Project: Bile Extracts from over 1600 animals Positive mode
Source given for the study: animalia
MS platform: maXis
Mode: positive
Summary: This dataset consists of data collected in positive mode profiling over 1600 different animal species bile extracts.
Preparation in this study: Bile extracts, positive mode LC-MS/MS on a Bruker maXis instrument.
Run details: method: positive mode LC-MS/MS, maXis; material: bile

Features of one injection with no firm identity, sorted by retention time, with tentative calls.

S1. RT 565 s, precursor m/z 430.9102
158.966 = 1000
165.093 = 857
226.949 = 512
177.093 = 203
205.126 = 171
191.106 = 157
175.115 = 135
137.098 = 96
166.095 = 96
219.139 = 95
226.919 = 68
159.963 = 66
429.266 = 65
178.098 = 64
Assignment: Reads as inorganic or metal-containing ion. A better scan would help confirm this. (p = 0.55)

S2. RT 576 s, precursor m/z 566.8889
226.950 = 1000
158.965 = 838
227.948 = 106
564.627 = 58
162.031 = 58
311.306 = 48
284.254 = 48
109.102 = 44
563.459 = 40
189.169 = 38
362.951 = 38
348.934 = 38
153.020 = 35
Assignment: Probably not a sample metabolite as such: salt cluster ion, C8O8F12Na5+. (p = 0.86)

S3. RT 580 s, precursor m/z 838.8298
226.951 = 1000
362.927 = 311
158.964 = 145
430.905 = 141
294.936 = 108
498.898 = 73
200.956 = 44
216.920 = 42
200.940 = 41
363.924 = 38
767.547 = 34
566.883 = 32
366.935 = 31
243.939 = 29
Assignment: Probably not a sample metabolite as such: salt cluster ion, C9H8O17F12P2Na7+. (p = 0.76)

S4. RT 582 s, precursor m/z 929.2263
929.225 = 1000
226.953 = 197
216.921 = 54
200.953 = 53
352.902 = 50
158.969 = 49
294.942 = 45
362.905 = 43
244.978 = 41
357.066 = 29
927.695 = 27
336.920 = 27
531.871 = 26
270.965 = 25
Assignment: Reads as siloxane background ion. A better scan would help confirm this. (p = 0.93)

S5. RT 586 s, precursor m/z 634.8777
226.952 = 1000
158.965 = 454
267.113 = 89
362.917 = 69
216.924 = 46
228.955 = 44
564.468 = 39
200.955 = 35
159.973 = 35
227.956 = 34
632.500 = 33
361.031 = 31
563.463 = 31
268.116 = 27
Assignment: Reads as inorganic or metal-containing ion. (p = 0.80)

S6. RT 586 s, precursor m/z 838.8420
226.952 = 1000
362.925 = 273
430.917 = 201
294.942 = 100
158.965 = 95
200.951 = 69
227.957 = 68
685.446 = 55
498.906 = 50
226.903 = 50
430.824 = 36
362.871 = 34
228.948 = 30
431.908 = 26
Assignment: Probably not a sample metabolite as such: salt cluster ion, C12H8O20F6Na11+. (p = 0.89)

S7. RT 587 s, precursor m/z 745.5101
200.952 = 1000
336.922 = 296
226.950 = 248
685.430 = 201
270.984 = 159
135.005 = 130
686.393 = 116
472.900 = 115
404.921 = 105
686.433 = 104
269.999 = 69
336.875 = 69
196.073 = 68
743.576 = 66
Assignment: Best ion formula, uncertain: C39H74N2O9P+. A better scan would help confirm this.

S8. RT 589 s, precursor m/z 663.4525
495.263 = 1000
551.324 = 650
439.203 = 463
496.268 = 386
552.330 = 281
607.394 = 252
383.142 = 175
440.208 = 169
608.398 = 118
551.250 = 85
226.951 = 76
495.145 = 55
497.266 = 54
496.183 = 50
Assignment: Ion formula C42H64O4P+; adduct and structure open. A better scan would help confirm this.

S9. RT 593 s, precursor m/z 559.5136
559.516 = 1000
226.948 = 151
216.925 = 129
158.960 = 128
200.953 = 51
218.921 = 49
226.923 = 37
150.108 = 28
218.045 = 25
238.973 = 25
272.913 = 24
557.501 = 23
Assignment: Reads as inorganic or metal-containing ion. (p = 0.80)

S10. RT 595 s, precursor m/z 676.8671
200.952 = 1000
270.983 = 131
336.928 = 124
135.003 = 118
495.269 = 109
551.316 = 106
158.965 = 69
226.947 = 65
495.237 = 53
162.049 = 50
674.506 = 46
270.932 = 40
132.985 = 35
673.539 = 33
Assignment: Reads as inorganic or metal-containing ion. (p = 0.80)

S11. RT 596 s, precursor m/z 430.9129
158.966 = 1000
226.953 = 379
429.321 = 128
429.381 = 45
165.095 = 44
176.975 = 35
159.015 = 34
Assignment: Reads as inorganic or metal-containing ion. (p = 0.80)

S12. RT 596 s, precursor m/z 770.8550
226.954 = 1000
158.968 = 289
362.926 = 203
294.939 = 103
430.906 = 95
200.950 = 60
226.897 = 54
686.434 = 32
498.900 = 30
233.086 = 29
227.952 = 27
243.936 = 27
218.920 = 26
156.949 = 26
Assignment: Probably not a sample metabolite as such: salt cluster ion, C11H7O18F6Na10+. A better scan would help confirm this. (p = 0.84)

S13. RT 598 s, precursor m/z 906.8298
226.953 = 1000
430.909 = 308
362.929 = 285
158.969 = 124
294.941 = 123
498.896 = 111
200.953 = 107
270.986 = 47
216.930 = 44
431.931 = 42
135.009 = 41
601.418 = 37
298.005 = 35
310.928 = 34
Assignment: Probably not a sample metabolite as such: salt cluster ion, C13H13O26Na14+. A better scan would help confirm this. (p = 0.81)

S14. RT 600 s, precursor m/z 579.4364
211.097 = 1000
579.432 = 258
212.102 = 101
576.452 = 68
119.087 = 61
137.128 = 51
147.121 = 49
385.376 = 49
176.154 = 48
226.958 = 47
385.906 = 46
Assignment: Tentatively CC(C)CCCC(C)C1CCC2C3CC=C4CC(OC(=O)CCCCCCCC(=O)O)CCC4(C)C3CCC12C or a related isomer (C36H60O4, [M+Na]+). Likely class: Steroids and steroid derivatives. (p = 0.51).
Possible structures for C36H60O4 [M+Na]+ (probability): CC(C)CCCC(C)C1CCC2C3CC=C4CC(OC(=O)CCCCCCCC(=O)O)CCC4(C)C3CCC12C: 0.27; COC(=O)CC(CC(C)C)C(=O)OC1CCC2(C)C(=CCC3C2CCC2(C)C(C(C)CCCC(C)C)CCC32)C1: 0.06; none of these: 0.67
Peak assignments: 211.097 C11H15O4+; 119.087 C9H11+

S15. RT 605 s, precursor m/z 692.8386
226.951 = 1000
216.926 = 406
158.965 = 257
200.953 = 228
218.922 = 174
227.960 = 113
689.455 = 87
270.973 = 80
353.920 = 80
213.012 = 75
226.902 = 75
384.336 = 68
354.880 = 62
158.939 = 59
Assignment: Reads as inorganic or metal-containing ion. (p = 0.80)

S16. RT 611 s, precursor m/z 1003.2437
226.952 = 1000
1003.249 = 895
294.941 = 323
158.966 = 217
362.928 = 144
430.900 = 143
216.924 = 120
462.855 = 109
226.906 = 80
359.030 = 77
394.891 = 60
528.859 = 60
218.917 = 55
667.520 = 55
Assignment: Reads as siloxane background ion. A better scan would help confirm this. (p = 0.92)

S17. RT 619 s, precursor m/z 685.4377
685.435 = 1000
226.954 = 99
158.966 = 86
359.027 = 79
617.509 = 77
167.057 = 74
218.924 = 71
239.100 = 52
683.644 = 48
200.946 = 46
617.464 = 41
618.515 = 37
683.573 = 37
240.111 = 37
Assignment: Reads as siloxane background ion. A better scan would help confirm this. (p = 0.93)

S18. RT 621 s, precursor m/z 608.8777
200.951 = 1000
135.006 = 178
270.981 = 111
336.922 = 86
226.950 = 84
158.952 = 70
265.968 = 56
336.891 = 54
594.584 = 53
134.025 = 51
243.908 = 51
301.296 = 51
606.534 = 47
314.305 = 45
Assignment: Reads as inorganic or metal-containing ion. (p = 0.80)

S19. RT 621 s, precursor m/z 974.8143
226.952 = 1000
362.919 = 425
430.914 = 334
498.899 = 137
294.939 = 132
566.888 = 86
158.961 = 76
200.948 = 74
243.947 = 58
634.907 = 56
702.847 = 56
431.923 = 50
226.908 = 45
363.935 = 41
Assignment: Probably not a sample metabolite as such: salt cluster ion, C14H14O28Na15+. (p = 0.67)

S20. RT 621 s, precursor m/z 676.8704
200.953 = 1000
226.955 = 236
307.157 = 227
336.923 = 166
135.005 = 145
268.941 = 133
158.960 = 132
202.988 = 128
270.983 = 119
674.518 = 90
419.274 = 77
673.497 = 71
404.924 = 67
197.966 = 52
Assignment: Reads as inorganic or metal-containing ion. (p = 0.80)

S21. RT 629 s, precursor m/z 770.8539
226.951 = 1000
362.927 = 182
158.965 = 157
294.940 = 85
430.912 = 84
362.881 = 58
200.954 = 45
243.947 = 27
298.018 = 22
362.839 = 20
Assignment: Probably not a sample metabolite as such: salt cluster ion, C11H7O18F6Na10+. A better scan would help confirm this. (p = 0.88)

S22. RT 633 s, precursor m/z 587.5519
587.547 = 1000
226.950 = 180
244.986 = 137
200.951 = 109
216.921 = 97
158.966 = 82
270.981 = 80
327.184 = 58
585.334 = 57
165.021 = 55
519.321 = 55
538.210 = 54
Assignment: Reads as inorganic or metal-containing ion. A better scan would help confirm this. (p = 0.76)

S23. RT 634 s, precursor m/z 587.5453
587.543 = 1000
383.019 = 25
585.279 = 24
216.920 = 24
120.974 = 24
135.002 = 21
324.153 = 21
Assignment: Reads as inorganic or metal-containing ion. A better scan would help confirm this. (p = 0.74)

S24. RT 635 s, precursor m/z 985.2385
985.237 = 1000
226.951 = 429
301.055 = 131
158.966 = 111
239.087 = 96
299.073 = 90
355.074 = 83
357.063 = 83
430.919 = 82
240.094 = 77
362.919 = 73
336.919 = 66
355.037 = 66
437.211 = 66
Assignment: Reads as siloxane background ion. A better scan would help confirm this. (p = 0.92)

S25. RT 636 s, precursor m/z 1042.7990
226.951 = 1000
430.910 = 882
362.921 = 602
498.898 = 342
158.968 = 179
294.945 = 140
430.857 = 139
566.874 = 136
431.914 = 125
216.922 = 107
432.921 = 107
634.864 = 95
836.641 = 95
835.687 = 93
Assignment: Probably not a sample metabolite as such: salt cluster ion, C15H13O28F3Na15+. (p = 0.70)

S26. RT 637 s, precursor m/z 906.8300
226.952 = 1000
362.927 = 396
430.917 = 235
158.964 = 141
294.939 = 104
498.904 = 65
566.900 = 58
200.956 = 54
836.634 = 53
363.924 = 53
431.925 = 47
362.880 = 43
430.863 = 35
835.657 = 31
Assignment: Probably not a sample metabolite as such: salt cluster ion, C13H13O26Na14+. A better scan would help confirm this. (p = 0.79)

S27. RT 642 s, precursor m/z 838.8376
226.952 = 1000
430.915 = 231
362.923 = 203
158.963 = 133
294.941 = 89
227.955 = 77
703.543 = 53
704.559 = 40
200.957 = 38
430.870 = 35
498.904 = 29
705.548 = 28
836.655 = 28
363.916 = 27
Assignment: Probably not a sample metabolite as such: salt cluster ion, C12H8O20F6Na11+. (p = 0.89)

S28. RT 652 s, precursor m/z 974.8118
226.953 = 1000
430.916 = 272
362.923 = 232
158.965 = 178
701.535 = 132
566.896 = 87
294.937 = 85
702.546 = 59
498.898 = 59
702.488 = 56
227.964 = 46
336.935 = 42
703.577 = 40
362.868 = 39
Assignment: Best ion formula, uncertain: C63H108NO6+. A better scan would help confirm this. Some main peaks are unassigned, so the spectrum may be mixed.

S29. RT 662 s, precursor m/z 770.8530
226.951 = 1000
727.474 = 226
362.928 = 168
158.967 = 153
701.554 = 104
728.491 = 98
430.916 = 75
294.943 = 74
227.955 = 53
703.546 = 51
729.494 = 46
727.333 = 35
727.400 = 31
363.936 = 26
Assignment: Probably not a sample metabolite as such: salt cluster ion, C11H7O18F6Na10+. (p = 0.90)
